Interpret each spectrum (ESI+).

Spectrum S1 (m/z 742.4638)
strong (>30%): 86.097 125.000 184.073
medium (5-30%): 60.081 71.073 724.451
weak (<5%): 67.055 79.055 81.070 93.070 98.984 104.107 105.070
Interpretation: Tentative formulas, best first: C44H65NNaO7+ 0.62. If right, neutral C44H65NO7, [M+Na]+. If C44H65NNaO7+: fragment formulas: 184.073 C10H11NNaO+, 86.097 C5H12N+, 60.081 C3H10N+. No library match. CE 27.5.

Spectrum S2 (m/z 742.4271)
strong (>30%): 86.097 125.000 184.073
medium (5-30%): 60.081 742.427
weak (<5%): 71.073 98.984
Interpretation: Small ions: 86.097 C5H12N+. Tentative formulas, best first: C38H65NO11P+ 0.31. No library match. CE 27.5.

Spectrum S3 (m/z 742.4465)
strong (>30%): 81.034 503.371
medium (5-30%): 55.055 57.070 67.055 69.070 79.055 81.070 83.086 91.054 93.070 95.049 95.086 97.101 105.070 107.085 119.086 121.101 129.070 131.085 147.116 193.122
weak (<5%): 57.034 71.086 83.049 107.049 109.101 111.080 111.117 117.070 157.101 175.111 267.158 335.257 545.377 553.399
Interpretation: Small ions: 147.116 C11H15+, 131.085 C10H11+, 129.070 C10H9+, 121.101 C9H13+, 119.086 C9H11+, 107.085 C8H11+, 105.070 C8H9+, 97.101 C7H13+, 95.086 C7H11+, 95.049 C6H7O+, 93.070 C7H9+, 91.054 C7H7+, 83.086 C6H11+, 81.070 C6H9+, 81.034 C5H5O+, 79.055 C6H7+. No confident formula. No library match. CE 27.5.

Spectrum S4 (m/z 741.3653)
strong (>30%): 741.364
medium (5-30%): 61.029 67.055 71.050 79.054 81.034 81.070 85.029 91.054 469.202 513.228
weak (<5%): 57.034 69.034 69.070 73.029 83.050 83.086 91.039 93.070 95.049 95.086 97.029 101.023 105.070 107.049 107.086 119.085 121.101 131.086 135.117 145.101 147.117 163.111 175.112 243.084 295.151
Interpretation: Small ions: 147.117 C11H15+, 145.101 C11H13+, 135.117 C10H15+, 131.086 C10H11+, 121.101 C9H13+, 119.085 C9H11+, 107.086 C8H11+, 107.049 C7H7O+, 105.070 C8H9+, 101.023 C4H5O3+, 97.029 C5H5O2+, 95.086 C7H11+, 95.049 C6H7O+, 93.070 C7H9+, 91.054 C7H7+, 91.039 C3H7O3+, 85.029 C4H5O2+, 83.086 C6H11+, 83.050 C5H7O+, 81.070 C6H9+, 81.034 C5H5O+, 79.054 C6H7+, 73.029 C3H5O2+, 71.050 C4H7O+, 69.034 C4H5O+, 67.055 C5H7+. No confident formula. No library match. CE 27.5.

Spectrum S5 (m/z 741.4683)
strong (>30%): 55.055 [C4H7+] 69.070 [C5H9+] 81.070 [C6H9+] 83.086 [C6H11+] 91.054 [C7H7+] 105.070 [C8H9+] 119.085 [C9H11+] 311.257 569.454
medium (5-30%): 57.071 [C4H9+] 67.055 [C5H7+] 71.086 [C5H11+] 79.055 [C6H7+] 93.070 [C7H9+] 95.086 [C7H11+] 97.101 [C7H13+] 98.984 [H4O4P+] 107.086 [C8H11+] 117.070 [C9H9+] 121.101 [C9H13+] 131.085 [C10H11+] 133.101 [C10H13+] 143.085 [C11H11+] 145.101 [C11H13+] 147.117 [C11H15+] 157.101 [C12H13+] 159.116 [C12H15+] 161.132 [C12H17+] 171.116 [C13H15+] 175.148 [C13H19+] 241.195 [C18H25+] 259.204 [C18H27O+] 315.230
weak (<5%): 109.101 [C8H13+] 185.132 [C14H17+] 217.195
Interpretation: Composition C40H70O10P+; not identified further. Class: Glycerophospholipids. CE 27.5.

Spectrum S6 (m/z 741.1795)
strong (>30%): 123.044 [C7H7O2+] 135.044 [C8H7O2+] 137.023 [C7H5O3+] 163.038 [C9H7O3+] 179.033 [C9H7O4+] 247.059 289.069 [C15H13O6+ from *c1c(O)cc(O)c2c1OC(c1ccc(O)c(O)c1)C(O)C2] 451.101 [C24H19O9+]
medium (5-30%): 68.998 [C3HO2+] 107.049 [C7H7O+ hydroxybenzyl] 111.044 [C6H7O2+ from *c1ccc(O)c(O)c1] 139.039 [C7H7O3+] 147.043 [C9H7O2+] 151.039 [C8H7O3+] 153.018 [C7H5O4+] 153.054 [C8H9O3+] 159.043 [C10H7O2+] 161.059 171.028 [C7H7O5+] 173.059 [C11H9O2+] 175.038 [C10H7O3+] 187.038 [C11H7O3+] 201.054 [C12H9O3+] 203.033 [C11H7O4+] 229.049 [C13H9O4+] 283.058 297.038 [C16H9O6+] 323.054 [C18H11O6+] 339.050 [C18H11O7+] 341.064 391.081 [C22H15O7+] 409.089 433.090 [C24H17O8+] 437.086 [C23H17O9+] 571.119
weak (<5%): 191.033 [C10H7O4+]
Interpretation: [M+H]+ of C39H32O15, probably cinchonain IIa, O=C1CC(c2ccc(O)c(O)c2)c2c(cc(O)c3c2OC(c2ccc(O)c(O)c2)C(O)C3c2c(O)cc(O)c3c2OC(c2ccc(O)c(O)c2)C(O)C3)O1. Class: Flavonoids. CE 27.5.
Candidates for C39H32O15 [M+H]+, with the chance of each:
- cinchonain IIa, O=C1CC(c2ccc(O)c(O)c2)c2c(cc(O)c3c2OC(c2ccc(O)c(O)c2)C(O)C3c2c(O)cc(O)c3c2OC(c2ccc(O)c(O)c2)C(O)C3)O1: 72%
- none of these: 28%

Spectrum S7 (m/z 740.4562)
strong (>30%): 55.055 [C4H7+] 57.034 [C3H5O+] 67.055 [C5H7+] 79.055 [C6H7+] 81.070 [C6H9+] 91.054 [C7H7+] 93.070 [C7H9+] 95.086 [C7H11+] 105.070 [C8H9+] 107.086 [C8H11+] 121.101 [C9H13+] 135.116 [C10H15+] 163.111 [C11H15O+] 283.153 [C15H23O5+] 335.257 [C21H35O3+] 543.366 [C33H51O6+]
medium (5-30%): 55.019 [C3H3O+] 61.029 [C2H5O2+] 69.070 [C5H9+] 81.034 [C5H5O+] 83.013 [C4H3O2+] 83.049 [C5H7O+] 83.086 [C6H11+] 85.029 [C4H5O2+] 95.049 [C6H7O+] 97.029 [C5H5O2+] 97.065 [C6H9O+] 109.101 [C8H13+] 117.070 [C9H9+] 119.085 [C9H11+] 123.080 [C8H11O+] 131.085 [C10H11+] 133.101 [C10H13+] 145.101 [C11H13+] 227.127 [C12H19O4+] 261.220
Interpretation: Ion formula probably C39H66NO12+. CE 27.5.

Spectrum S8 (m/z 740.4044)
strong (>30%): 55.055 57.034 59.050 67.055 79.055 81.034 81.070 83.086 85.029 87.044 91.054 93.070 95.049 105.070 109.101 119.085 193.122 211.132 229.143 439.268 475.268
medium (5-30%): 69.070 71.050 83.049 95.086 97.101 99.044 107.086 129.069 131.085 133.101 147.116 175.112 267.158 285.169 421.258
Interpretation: Small ions: 147.116 C11H15+, 133.101 C10H13+, 131.085 C10H11+, 129.069 C10H9+, 119.085 C9H11+, 109.101 C8H13+, 107.086 C8H11+, 105.070 C8H9+, 99.044 C5H7O2+, 97.101 C7H13+, 95.086 C7H11+, 95.049 C6H7O+, 93.070 C7H9+, 91.054 C7H7+, 87.044 C4H7O2+, 85.029 C4H5O2+, 83.086 C6H11+, 83.049 C5H7O+, 81.070 C6H9+, 81.034 C5H5O+, 79.055 C6H7+, 71.050 C4H7O+, 69.070 C5H9+. No confident formula. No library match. CE 27.5.

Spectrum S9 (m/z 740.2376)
strong (>30%): 83.049 [C5H7O+] 93.034 [C6H5O+] 111.044 [C6H7O2+] 129.054 [C6H9O3+] 139.039 [C7H7O3+] 157.049 [C7H9O4+] 175.060 [C7H11O5+]
medium (5-30%): 55.055 [C4H7+] 65.039 [C5H5+] 67.055 [C5H7+] 69.034 [C4H5O+] 85.029 [C4H5O2+] 99.008 [C4H3O3+] 121.028 [C7H5O2+] 163.038 [C9H7O3+] 193.049 [C10H9O4+] 205.064 [C15H9O+] 223.074 [C15H11O2+] 233.059 [C16H9O2+] 250.061 251.070 [C16H11O3+] 255.064 [C15H11O4+] 265.049 [C16H9O4+] 265.085 273.059 [C11H13O8+] 278.056 279.064 [C17H11O4+] 283.095 [C17H15O4+] 293.080 [C18H13O4+] 311.054 [C17H11O6+] 311.090 [C18H15O5+] 321.075 [C19H13O5+] 339.085 447.111 [C18H23O13+] 513.137 [C26H25O11+] 531.148 [C26H27O12+]
Interpretation: C33H42NO18+; most likely C33H38O18 as [M+NH4]+. No structure assigned. CE 27.5.

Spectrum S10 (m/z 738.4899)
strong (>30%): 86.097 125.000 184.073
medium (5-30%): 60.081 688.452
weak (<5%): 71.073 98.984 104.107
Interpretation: Tentative formulas, best first: C37H73NO11P+ 0.54. If C37H73NO11P+: peaks explained: 688.452 C36H67NO9P+, 184.073 C5H15NO4P+, 125.000 C2H6O4P+, 86.097 C5H12N+, 60.081 C3H10N+. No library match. CE 27.5.

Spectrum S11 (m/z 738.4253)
strong (>30%): 67.055 [C5H7+] 79.055 [C6H7+] 81.034 [C5H5O+] 81.070 [C6H9+] 85.029 [C4H5O2+] 91.054 [C7H7+] 95.049 [C6H7O+] 105.070 [C8H9+] 193.122 [C12H17O2+] 211.132 [C12H19O3+] 267.158 [C15H23O4+] 459.273 495.293
medium (5-30%): 55.055 [C4H7+] 57.034 [C3H5O+] 69.070 [C5H9+] 71.050 [C4H7O+] 83.050 [C5H7O+] 83.086 [C6H11+] 93.070 [C7H9+] 95.086 [C7H11+] 107.049 [C7H7O+] 107.086 [C8H11+] 111.080 [C7H11O+] 119.085 [C9H11+] 121.101 [C9H13+] 129.069 [C10H9+] 131.085 [C10H11+] 133.101 [C10H13+] 147.117 [C11H15+] 149.096 [C10H13O+] 157.101 [C12H13+] 175.111 [C12H15O+] 285.169 [C15H25O5+] 477.283 639.336 [C33H51O12+ (C2H13NO3 lost)]
Interpretation: C35H64NO15+; most likely C35H60O15 as [M+NH4]+. No structure assigned. CE 27.5.

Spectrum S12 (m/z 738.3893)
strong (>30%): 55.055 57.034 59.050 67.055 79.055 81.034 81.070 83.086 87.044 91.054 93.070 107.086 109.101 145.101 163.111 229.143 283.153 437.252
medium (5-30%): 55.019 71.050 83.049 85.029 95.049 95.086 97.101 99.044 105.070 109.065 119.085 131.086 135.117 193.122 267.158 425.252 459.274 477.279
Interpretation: Small ions: 145.101 C11H13+, 135.117 C10H15+, 131.086 C10H11+, 119.085 C9H11+, 109.101 C8H13+, 109.065 C7H9O+, 107.086 C8H11+, 105.070 C8H9+, 99.044 C5H7O2+, 97.101 C7H13+, 95.086 C7H11+, 95.049 C6H7O+, 93.070 C7H9+, 91.054 C7H7+, 87.044 C4H7O2+, 85.029 C4H5O2+, 83.086 C6H11+, 83.049 C5H7O+, 81.070 C6H9+, 81.034 C5H5O+. No confident formula. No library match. CE 27.5.

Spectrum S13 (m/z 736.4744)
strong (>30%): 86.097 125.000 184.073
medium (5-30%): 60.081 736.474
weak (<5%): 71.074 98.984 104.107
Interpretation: Small ions: 86.097 C5H12N+. Tentative formulas, best first: C37H71NO11P+ 0.46. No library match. CE 27.5.

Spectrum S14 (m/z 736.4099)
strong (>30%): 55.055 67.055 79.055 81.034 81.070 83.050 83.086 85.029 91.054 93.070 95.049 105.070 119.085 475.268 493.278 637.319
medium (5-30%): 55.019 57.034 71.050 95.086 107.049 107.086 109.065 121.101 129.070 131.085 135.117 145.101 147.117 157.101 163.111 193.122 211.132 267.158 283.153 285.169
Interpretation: Small ions: 157.101 C12H13+, 147.117 C11H15+, 145.101 C11H13+, 135.117 C10H15+, 131.085 C10H11+, 129.070 C10H9+, 121.101 C9H13+, 119.085 C9H11+, 109.065 C7H9O+, 107.086 C8H11+, 107.049 C7H7O+, 105.070 C8H9+, 95.086 C7H11+, 95.049 C6H7O+, 93.070 C7H9+, 91.054 C7H7+, 85.029 C4H5O2+, 83.086 C6H11+, 83.050 C5H7O+, 81.070 C6H9+, 81.034 C5H5O+, 79.055 C6H7+, 71.050 C4H7O+. No confident formula. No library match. CE 27.5.

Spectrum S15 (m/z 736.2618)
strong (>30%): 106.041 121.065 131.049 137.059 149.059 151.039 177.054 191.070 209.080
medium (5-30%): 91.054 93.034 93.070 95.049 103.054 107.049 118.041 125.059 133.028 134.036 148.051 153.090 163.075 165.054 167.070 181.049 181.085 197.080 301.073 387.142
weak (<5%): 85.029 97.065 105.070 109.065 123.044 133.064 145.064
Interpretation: Small ions: 125.059 C7H9O2+, 121.065 C8H9O+, 107.049 C7H7O+, 103.054 C8H7+, 95.049 C6H7O+, 93.070 C7H9+, 93.034 C6H5O+, 91.054 C7H7+. Tentative formulas, best first: C31H46NO19+ 0.31. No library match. CE 27.5.

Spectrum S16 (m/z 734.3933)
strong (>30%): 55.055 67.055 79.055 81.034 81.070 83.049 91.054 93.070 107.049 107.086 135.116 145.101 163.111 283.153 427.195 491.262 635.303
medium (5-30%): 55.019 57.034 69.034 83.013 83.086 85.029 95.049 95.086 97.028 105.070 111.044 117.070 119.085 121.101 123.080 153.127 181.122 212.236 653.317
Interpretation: Small ions: 163.111 C11H15O+, 145.101 C11H13+, 135.116 C10H15+, 123.080 C8H11O+, 121.101 C9H13+, 119.085 C9H11+, 117.070 C9H9+, 111.044 C6H7O2+, 107.086 C8H11+, 107.049 C7H7O+, 105.070 C8H9+, 97.028 C5H5O2+, 95.086 C7H11+, 95.049 C6H7O+, 93.070 C7H9+, 91.054 C7H7+, 85.029 C4H5O2+, 83.086 C6H11+, 83.049 C5H7O+, 83.013 C4H3O2+, 81.070 C6H9+, 81.034 C5H5O+, 79.055 C6H7+, 69.034 C4H5O+. Tentative formulas, best first: C35H60NO15+ 0.49. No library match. CE 27.5.

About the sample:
Species named by the depositors: Nerium oleander
Instrument: Q Exactive
Dataset: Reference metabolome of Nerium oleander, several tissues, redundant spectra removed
